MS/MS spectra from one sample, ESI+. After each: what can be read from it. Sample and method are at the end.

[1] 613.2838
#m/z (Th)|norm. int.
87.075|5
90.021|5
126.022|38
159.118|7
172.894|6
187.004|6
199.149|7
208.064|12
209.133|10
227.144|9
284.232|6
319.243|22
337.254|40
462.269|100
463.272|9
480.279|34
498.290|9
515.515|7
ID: Tentatively 3-Sulfocholyltaurine, CC(CCC(=O)NCCS(=O)(=O)O)C1CCC2C3C(O)CC4CC(OS(=O)(=O)O)CCC4(C)C3CC(O)C12C or a related isomer (C26H45NO10S2, [M+NH4]+). Class: Steroids and steroid derivatives. Retention time: 419 s.
Chance of each structure for C26H45NO10S2 [M+NH4]+: 3-Sulfocholyltaurine, CC(CCC(=O)NCCS(=O)(=O)O)C1CCC2C3C(O)CC4CC(OS(=O)(=O)O)CCC4(C)C3CC(O)C12C: 0.28 | CC(CCC(=O)NCCS(=O)(=O)O)C1CCC2C3C(OS(=O)(=O)O)CC4CC(O)CCC4(C)C3CC(O)C12C: 0.14 | CC(CCC(=O)NCCS(=O)(=O)O)C1CCC2C3C(O)CC4CC(O)CCC4(C)C3CC(OS(=O)(=O)O)C12C (in silico): 0.03 | other: 0.55
Peak assignments: 126.022 = C2H8NO3S+ | 159.118 = C12H15+ | 199.149 = C15H19+ | 208.064 = C7H14NO4S+ | 227.144 = C16H19O+ | 337.254 = C24H33O+ | 480.279 = C22H42NO10+

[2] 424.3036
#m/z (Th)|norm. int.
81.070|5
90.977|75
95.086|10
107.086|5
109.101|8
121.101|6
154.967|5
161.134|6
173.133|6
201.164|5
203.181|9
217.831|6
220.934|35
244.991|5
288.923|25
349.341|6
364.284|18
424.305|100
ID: Losses from the precursor: C2H4O2 to 364.284. Small ions: 173.133 C13H17+, 121.101 C9H13+, 109.101 C8H13+, 107.086 C8H11+, 95.086 C7H11+, 81.070 C6H9+. Retention time: 418 s.

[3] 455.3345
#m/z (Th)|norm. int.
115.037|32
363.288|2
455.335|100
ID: Ion C24H48NaO6+, likely [M+Na]+ of C24H48O6; structure open. Retention time: 420 s.
Peak assignments: 115.037 = C3H8NaO3+ | 455.335 = C24H48NaO6+ precursor

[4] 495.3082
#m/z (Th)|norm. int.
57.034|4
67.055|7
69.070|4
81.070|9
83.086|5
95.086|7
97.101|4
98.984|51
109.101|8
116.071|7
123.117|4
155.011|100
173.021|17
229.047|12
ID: Ion C24H48O8P+, likely [M+H]+ of C24H47O8P; structure open. Retention time: 409 s.
Peak assignments: 67.055 = C5H7+ | 69.070 = C5H9+ | 81.070 = C6H9+ | 83.086 = C6H11+ | 95.086 = C7H11+ | 97.101 = C7H13+ | 98.984 = H4O4P+ | 109.101 = C8H13+ | 123.117 = C9H15+ | 155.011 = C3H8O5P+ | 173.021 = C3H10O6P+ | 229.047 = C6H14O7P+

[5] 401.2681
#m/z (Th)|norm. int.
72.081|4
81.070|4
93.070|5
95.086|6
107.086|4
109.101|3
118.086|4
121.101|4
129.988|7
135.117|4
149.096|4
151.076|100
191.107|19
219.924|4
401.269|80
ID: Ion C25H37O4+, likely [M+H]+ of C25H36O4; structure open. Retention time: 409 s.
Chance of each structure for C25H36O4 [M+H]+: 11'-carboxy-gamma-tocotrienol, CC(=CCCC1(C)CCc2cc(O)c(C)c(C)c2O1)CCC=C(C)CCC(=O)O: 0.44 | COc1cc(C)c2c(c1)CCC(C)(CCC=C(C)CCC=C(C)CCC(=O)O)O2 (in silico): 0.04 | other: 0.52
Peak assignments: 93.070 = C7H9+ | 95.086 = C7H11+ | 107.086 = C8H11+ | 121.101 = C9H13+ | 135.117 = C10H15+ | 149.096 = C10H13O+ | 151.076 = C9H11O2+ | 191.107 = C12H15O2+ | 401.269 = C25H37O4+ precursor

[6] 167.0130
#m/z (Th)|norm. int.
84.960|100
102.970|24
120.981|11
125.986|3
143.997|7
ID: Likely inorganic or metal-containing ion. Retention time: 412 s.

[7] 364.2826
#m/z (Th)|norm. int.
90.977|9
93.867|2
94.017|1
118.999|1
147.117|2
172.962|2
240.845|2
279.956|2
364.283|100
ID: Ion formula C20H39NNaO3+; adduct and structure open. Another ion of the same compound would help confirm this. Retention time: 408 s.

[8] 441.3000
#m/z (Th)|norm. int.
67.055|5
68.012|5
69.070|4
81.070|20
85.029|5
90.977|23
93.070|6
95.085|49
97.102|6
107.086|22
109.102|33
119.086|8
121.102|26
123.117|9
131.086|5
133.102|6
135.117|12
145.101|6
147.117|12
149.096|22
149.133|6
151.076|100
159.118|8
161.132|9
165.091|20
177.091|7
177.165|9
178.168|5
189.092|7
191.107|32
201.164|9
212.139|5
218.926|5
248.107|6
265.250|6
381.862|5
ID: Ion formula probably C28H41O4+. Retention time: 418 s.
Chance of each structure for C28H40O4 [M+H]+: 13'-carboxy-gamma-tocotrienol, CC(=CCCC(C)=CCCC1(C)CCc2cc(O)c(C)c(C)c2O1)CCC=C(C)C(=O)O: 0.33 | CC(=CCCC1(C)CCc2cc(O)cc(C)c2O1)CCC=C(C)CC(C)C=C(C)C(=O)O: 0.05 | CC(=CCCC(C)=CCCC1(C)CCc2c(C)c(O)cc(C)c2O1)CCC=C(C)C(=O)O: 0.03 | other: 0.59
Peak assignments: 67.055 = C5H7+ | 69.070 = C5H9+ | 81.070 = C6H9+ | 85.029 = C4H5O2+ | 93.070 = C7H9+ | 95.085 = C7H11+ | 97.102 = C7H13+ | 107.086 = C8H11+ | 109.102 = C8H13+ | 119.086 = C9H11+ | 121.102 = C9H13+ | 123.117 = C9H15+ | 131.086 = C10H11+ | 133.102 = C10H13+ | 135.117 = C10H15+ | 145.101 = C11H13+ | 147.117 = C11H15+ | 149.096 = C10H13O+ | 149.133 = C11H17+ | 151.076 = C9H11O2+ | 159.118 = C12H15+ | 161.132 = C12H17+ | 165.091 = C10H13O2+ | 177.091 = C11H13O2+ | 177.165 = C13H21+ | 189.092 = C12H13O2+ | 191.107 = C12H15O2+ | 201.164 = C15H21+

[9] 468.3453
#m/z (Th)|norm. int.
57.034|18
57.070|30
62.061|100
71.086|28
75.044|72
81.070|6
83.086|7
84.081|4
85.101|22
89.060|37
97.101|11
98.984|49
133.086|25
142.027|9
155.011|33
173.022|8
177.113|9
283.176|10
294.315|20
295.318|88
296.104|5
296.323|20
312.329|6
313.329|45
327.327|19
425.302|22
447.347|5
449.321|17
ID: Tentatively the lipid LPE O-18:0 (C23H50NO6P, [M+H]+). Retention time: 418 s.
Peak assignments: 57.034 = C3H5O+ | 57.070 = C4H9+ | 62.061 = C2H8NO+ | 71.086 = C5H11+ | 75.044 = C3H7O2+ | 81.070 = C6H9+ | 83.086 = C6H11+ | 84.081 = C5H10N+ | 85.101 = C6H13+ | 97.101 = C7H13+ | 98.984 = H4O4P+ | 142.027 = C2H9NO4P+ | 155.011 = C3H8O5P+ | 173.022 = C3H10O6P+ | 294.315 = C20H40N+ | 327.327 = C21H43O2+ | 425.302 = C21H46O6P+ (loss of C2H5N)

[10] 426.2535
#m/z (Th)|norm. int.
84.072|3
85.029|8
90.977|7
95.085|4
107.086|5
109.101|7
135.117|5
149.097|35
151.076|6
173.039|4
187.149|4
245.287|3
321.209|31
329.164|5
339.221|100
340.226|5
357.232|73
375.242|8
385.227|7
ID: Small ions: 149.097 C10H13O+, 109.101 C8H13+, 85.029 C4H5O2+. Retention time: 419 s.

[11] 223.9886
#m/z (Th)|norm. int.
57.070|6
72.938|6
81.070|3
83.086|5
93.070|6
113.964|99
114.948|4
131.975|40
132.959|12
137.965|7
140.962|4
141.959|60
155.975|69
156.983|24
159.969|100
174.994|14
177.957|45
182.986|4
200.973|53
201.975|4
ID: Likely inorganic or metal-containing ion. Retention time: 415 s.

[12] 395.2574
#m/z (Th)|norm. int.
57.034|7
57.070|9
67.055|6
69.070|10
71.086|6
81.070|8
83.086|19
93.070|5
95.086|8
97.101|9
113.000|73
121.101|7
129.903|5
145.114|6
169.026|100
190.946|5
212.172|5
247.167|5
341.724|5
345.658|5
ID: Small ions: 121.101 C9H13+, 97.101 C7H13+, 95.086 C7H11+, 93.070 C7H9+, 83.086 C6H11+, 81.070 C6H9+, 71.086 C5H11+, 69.070 C5H9+, 67.055 C5H7+, 57.070 C4H9+, 57.034 C3H5O+. Ranked ion formulas (unconfirmed): C19H40O6P+ (80% of fragment height). Retention time: 409 s.

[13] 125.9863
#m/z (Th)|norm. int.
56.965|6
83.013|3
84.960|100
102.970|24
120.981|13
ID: Reads as calcium adduct ion (CaC3H4NO2+). Retention time: 417 s.

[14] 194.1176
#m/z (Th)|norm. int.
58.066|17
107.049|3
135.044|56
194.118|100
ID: [M]+ of C11H16NO2; best candidate, uncertain: (4-carboxyphenyl)methyl-trimethylazanium, C[N+](C)(C)Cc1ccc(C(=O)O)cc1. Retention time: 414 s.
Chance of each structure for C11H16NO2 [M]+: (4-carboxyphenyl)methyl-trimethylazanium, C[N+](C)(C)Cc1ccc(C(=O)O)cc1: 0.58 | (3-carboxyphenyl)methyl-trimethylazanium, C[N+](C)(C)Cc1cccc(C(=O)O)c1: 0.06 | other: 0.36
Peak assignments: 58.066 = C3H8N+ | 107.049 = C7H7O+ (loss of C4H9NO) | 135.044 = C8H7O2+ (loss of C3H9N) | 194.118 = C11H16NO2+ precursor

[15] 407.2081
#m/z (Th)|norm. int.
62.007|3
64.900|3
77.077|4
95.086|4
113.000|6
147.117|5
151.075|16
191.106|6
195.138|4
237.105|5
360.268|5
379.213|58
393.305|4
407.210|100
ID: Ion C23H27N4O3+, likely [M+H]+ of C23H26N4O3; structure open. Retention time: 415 s.
Peak assignments: 95.086 = C7H11+ | 147.117 = C11H15+ | 151.075 = C9H11O2+ | 191.106 = C12H15O2+ | 195.138 = C12H19O2+ | 379.213 = C22H27N4O2+ (loss of CO) | 407.210 = C23H27N4O3+ precursor

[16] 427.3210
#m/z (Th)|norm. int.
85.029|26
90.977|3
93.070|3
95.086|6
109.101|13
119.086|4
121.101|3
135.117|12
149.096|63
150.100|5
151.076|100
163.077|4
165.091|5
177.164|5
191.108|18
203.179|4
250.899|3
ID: Ion C28H43O3+, likely [M+H]+ of C28H42O3; structure open. Class: Prenol lipids. Retention time: 413 s.
Peak assignments: 85.029 = C4H5O2+ | 95.086 = C7H11+ | 109.101 = C8H13+ | 135.117 = C10H15+ | 149.096 = C10H13O+ | 151.076 = C9H11O2+ | 165.091 = C10H13O2+ | 177.164 = C13H21+ | 191.108 = C12H15O2+ | 203.179 = C15H23+
